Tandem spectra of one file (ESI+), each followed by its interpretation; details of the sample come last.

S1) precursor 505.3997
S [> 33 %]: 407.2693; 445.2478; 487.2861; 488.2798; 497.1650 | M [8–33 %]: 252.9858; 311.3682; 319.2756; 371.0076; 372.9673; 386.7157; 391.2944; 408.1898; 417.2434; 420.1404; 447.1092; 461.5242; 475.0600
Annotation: Best ion formula, uncertain: C30H53N2O4+. A better scan would help confirm this. Some main peaks are unassigned, so the spectrum may be mixed. Eluted at 1420 s.

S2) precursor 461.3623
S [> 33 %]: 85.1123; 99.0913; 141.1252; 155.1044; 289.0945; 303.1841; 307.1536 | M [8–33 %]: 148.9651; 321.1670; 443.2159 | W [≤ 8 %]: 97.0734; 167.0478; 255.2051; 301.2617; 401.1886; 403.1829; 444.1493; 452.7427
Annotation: Best ion formula, uncertain: C29H49O4+. A better scan would help confirm this. Some main peaks are unassigned, so the spectrum may be mixed. Eluted at 1423 s.

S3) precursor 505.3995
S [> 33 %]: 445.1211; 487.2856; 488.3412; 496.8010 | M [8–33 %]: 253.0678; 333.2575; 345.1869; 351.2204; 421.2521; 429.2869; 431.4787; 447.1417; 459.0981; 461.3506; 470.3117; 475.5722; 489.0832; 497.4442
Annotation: Best ion formula, uncertain: C30H53N2O4+. A better scan would help confirm this. Some main peaks are unassigned, so the spectrum may be mixed. Eluted at 1432 s.

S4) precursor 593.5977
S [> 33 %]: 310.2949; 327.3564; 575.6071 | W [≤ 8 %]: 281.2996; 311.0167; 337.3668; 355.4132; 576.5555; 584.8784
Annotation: Best ion formula, uncertain: C38H77N2O2+. A better scan would help confirm this. Some main peaks are unassigned, so the spectrum may be mixed. Eluted at 1432 s.

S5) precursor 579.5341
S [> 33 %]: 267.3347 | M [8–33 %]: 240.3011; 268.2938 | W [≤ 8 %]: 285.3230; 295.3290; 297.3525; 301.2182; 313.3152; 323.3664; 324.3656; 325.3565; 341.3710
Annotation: Ion formula C37H71O4+; adduct and structure open. A better scan would help confirm this. Eluted at 1443 s.

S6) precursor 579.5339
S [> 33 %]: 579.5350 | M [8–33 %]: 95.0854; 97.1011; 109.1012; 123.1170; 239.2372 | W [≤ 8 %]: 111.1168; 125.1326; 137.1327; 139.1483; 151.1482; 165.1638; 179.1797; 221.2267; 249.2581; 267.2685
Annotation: Best ion formula, uncertain: C37H71O4+. Eluted at 1449 s.
Assigned peaks: 579.5350 C37H71O4+ precursor; 267.2685 C18H35O+; 249.2581 C18H33+; 239.2372 C16H31O+; 221.2267 C16H29+; 165.1638 C12H21+; 151.1482 C11H19+; 137.1327 C10H17+; 125.1326 C9H17+; 123.1170 C9H15+; 111.1168 C8H15+; 109.1012 C8H13+; 97.1011 C7H13+; 95.0854 C7H11+

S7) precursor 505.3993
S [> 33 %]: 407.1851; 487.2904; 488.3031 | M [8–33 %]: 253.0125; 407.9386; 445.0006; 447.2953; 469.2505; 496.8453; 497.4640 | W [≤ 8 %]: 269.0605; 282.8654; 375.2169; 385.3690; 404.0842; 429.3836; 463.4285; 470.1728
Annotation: Best ion formula, uncertain: C30H53N2O4+. A better scan would help confirm this. Some main peaks are unassigned, so the spectrum may be mixed. Eluted at 1451 s.

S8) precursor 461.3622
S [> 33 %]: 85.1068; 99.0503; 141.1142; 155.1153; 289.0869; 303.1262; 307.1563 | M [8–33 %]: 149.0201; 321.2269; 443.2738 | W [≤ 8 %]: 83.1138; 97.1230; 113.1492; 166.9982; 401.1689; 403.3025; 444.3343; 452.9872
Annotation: Best ion formula, uncertain: C29H49O4+. A better scan would help confirm this. Some main peaks are unassigned, so the spectrum may be mixed. Eluted at 1455 s.

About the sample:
Acquired on: LTQ Velos ETD
Run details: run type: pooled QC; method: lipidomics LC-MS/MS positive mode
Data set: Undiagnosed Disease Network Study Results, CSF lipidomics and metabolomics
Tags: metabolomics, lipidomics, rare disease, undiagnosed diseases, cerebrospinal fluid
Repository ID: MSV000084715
